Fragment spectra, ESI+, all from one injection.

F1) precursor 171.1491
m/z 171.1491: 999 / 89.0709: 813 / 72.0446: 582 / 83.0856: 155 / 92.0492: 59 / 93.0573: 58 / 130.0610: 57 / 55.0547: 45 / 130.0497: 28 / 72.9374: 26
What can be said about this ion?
C9H19N2O+; most likely C9H18N2O as [M+H]+. No structure assigned. (p = 0.89). Eluted at 560 s.
Candidates for C9H18N2O [M+H]+, with the chance of each: 3-Cyclohexyl-1,1-dimethylurea, CN(C)C(=O)NC1CCCCC1, p=0.28 | not listed, p=0.72

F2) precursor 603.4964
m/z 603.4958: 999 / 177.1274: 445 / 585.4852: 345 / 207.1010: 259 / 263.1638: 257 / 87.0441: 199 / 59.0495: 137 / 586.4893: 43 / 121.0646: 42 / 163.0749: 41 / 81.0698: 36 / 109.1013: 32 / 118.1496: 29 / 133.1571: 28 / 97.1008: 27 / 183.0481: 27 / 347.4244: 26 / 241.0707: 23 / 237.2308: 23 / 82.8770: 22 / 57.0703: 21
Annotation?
Neutral losses: H2O to 585.4852. By mass alone: 121.0646 C8H9O+, 109.1013 C8H13+, 97.1008 C7H13+, 87.0441 C4H7O2+, 81.0698 C6H9+, 59.0495 C3H7O+. Candidate ion formulas, none certain: C36H68NaO5+, score 0.35. Eluted at 560 s.

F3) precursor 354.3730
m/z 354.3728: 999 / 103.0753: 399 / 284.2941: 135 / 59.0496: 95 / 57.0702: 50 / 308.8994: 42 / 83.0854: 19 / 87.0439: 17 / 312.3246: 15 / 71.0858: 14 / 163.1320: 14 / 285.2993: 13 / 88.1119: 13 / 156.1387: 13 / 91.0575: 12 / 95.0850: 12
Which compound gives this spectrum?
Assigned ions: 284.2941 C18H38NO+, 83.0854 C6H11+, 59.0496 C3H7O+, 57.0702 C4H9+. The ion is C23H48NO+. Eluted at 560 s.

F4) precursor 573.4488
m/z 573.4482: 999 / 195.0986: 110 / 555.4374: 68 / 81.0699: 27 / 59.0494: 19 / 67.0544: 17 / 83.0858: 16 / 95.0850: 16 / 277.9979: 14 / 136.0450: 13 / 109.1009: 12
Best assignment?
Neutral losses: H2O to 555.4374. Peaks explained: 555.4374 C34H60NaO4+, 195.0986 C9H16NaO3+, 83.0858 C6H11+, 81.0699 C6H9+, 67.0544 C5H7+, 59.0494 C3H7O+. Best ion formula, uncertain: C34H62NaO5+. (p = 0.70). Eluted at 561 s.
Candidates for C34H62O5 [M+Na]+, with the chance of each: CCCCCCCCCCCC(O)C1CCC(C(O)CCCCCCCCCCCCC2=CC(C)OC2=O)O1 (in silico), p=0.05 | CCC(C)CC(C)CC(C)C(=O)C=C(O)C(C)CC(C)CC=CC(C)C(O)C(C)C(O)CC1CCC(C)(C)O1, p=0.05 | CCCCCCOC1C(CCC(C)CCCC(C)=CCCC(C)(O)CCCC(C)C(=O)O)=CC(O)C(C)C1C, p=0.04 | not listed, p=0.86

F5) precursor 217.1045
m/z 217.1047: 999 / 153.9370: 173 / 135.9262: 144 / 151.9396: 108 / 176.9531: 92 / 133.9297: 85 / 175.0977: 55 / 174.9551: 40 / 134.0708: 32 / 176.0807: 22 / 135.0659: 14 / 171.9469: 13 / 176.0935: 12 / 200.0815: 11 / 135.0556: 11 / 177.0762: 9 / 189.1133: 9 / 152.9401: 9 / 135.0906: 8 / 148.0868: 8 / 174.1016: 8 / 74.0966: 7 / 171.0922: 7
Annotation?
Likely inorganic or metal-containing ion. This scan alone may not settle the call. (p = 0.78). Eluted at 562 s.

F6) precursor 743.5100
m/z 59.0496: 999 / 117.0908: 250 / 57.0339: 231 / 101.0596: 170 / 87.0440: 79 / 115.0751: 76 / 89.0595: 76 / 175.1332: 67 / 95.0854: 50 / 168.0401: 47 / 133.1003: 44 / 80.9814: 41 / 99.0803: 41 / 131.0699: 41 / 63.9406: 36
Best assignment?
By mass alone: 117.0908 C6H13O2+, 115.0751 C6H11O2+, 101.0596 C5H9O2+, 95.0854 C7H11+, 89.0595 C4H9O2+, 87.0440 C4H7O2+, 59.0496 C3H7O+, 57.0339 C3H5O+. Candidate ion formulas, none certain: C44H71O9+, score 0.44. Eluted at 564 s.

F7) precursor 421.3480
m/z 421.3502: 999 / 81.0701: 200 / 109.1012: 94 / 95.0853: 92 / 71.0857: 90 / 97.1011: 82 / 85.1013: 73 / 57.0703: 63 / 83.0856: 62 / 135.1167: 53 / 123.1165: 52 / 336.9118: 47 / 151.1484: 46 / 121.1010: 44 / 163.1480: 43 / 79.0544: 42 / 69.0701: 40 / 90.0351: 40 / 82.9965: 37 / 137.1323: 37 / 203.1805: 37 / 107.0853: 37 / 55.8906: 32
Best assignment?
By mass alone: 109.1012 C8H13+, 97.1011 C7H13+, 95.0853 C7H11+, 85.1013 C6H13+, 83.0856 C6H11+, 81.0701 C6H9+, 71.0857 C5H11+, 57.0703 C4H9+. Eluted at 565 s.

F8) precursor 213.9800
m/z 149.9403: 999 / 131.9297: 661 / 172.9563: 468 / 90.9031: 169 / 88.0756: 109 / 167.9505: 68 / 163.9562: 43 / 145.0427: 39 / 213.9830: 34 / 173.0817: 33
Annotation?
Likely inorganic or metal-containing ion. (p = 0.80). Eluted at 565 s.

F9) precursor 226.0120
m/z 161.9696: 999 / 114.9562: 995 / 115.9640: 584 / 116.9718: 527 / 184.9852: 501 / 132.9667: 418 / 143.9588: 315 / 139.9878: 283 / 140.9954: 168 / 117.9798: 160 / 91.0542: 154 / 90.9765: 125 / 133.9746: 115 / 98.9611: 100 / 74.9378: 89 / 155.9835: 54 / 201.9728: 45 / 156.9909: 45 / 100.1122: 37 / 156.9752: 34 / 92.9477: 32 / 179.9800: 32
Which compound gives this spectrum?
Likely inorganic or metal-containing ion. (p = 0.80). Eluted at 565 s.

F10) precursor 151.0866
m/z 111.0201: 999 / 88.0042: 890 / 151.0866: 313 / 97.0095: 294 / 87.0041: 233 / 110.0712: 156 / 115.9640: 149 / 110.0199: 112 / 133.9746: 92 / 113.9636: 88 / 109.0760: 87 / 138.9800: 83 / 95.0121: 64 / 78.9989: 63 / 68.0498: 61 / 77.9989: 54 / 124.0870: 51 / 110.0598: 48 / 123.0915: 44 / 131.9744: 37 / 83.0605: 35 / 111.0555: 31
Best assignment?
Assigned ions: 123.0915 C7H11N2+, 110.0598 C6H8NO+, 109.0760 C6H9N2+, 68.0498 C4H6N+. Best ion formula, uncertain: C8H11N2O+. Much of the strong signal is not assigned to this ion. Eluted at 567 s.

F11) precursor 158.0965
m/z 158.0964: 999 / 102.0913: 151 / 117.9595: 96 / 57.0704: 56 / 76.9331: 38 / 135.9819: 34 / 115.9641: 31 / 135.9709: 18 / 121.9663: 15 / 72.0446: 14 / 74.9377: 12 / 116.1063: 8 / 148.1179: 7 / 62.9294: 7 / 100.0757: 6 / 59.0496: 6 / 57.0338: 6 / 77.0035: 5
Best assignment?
Likely inorganic or metal-containing ion. This scan alone may not settle the call. (p = 0.78). Eluted at 567 s.

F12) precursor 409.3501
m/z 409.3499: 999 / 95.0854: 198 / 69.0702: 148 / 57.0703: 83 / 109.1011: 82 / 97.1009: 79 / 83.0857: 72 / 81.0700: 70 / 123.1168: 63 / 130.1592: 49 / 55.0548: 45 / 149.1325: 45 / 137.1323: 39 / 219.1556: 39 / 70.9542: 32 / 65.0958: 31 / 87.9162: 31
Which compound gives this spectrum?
By mass alone: 123.1168 C9H15+, 109.1011 C8H13+, 97.1009 C7H13+, 95.0854 C7H11+, 83.0857 C6H11+, 81.0700 C6H9+, 69.0702 C5H9+, 57.0703 C4H9+. Eluted at 567 s.

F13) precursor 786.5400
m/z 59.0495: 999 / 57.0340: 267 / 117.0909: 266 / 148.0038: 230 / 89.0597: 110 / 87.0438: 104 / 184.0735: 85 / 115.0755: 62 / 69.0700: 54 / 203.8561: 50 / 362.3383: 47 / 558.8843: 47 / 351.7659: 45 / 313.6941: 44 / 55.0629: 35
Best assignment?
By mass alone: 117.0909 C6H13O2+, 115.0755 C6H11O2+, 89.0597 C4H9O2+, 87.0438 C4H7O2+, 69.0700 C5H9+, 59.0495 C3H7O+, 57.0340 C3H5O+. Eluted at 568 s.

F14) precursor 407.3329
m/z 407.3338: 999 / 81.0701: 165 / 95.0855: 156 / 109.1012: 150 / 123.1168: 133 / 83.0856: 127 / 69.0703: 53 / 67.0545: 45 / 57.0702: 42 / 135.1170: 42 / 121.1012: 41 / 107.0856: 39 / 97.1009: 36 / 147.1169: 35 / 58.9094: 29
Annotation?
Main product ions: 123.1168 C9H15+, 109.1012 C8H13+, 95.0855 C7H11+, 81.0701 C6H9+. C26H47OS+; most likely C26H46OS as [M+H]+. No structure assigned. (p = 0.75). Eluted at 568 s.

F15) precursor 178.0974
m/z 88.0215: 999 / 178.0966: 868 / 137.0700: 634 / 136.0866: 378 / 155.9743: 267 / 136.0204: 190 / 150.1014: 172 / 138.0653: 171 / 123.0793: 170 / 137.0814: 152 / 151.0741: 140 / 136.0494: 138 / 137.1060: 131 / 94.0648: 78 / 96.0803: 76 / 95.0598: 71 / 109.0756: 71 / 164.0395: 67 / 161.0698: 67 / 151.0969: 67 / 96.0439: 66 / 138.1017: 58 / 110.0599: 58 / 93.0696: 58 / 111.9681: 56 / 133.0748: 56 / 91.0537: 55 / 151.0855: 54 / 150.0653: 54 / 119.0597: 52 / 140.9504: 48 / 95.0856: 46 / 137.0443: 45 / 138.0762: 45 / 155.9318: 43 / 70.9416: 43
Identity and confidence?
Neutral losses: CO to 150.1014, C2H2O to 136.0866, C3H6 to 136.0494. Best ion formula, uncertain: C9H12N3O+. This spectrum alone may not be enough to confirm it. Eluted at 569 s.

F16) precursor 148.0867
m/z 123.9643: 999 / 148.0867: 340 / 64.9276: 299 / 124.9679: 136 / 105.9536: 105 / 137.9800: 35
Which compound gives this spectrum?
Best ion formula, uncertain: C8H10N3+. This spectrum alone may not be enough to confirm it. Much of the strong signal is not assigned to this ion. Eluted at 569 s.

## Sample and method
Source: Mus musculus
MS platform: Q Exactive
Preparation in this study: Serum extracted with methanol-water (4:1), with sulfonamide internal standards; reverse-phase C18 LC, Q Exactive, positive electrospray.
Treatment: control (no sleep deprivation)
Material: serum
Method: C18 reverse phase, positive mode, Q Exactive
Health: healthy
Strain: C57BL/6N
Extract: methanol-water (4:1)
Data set: ONR Primary - plasma
Accession: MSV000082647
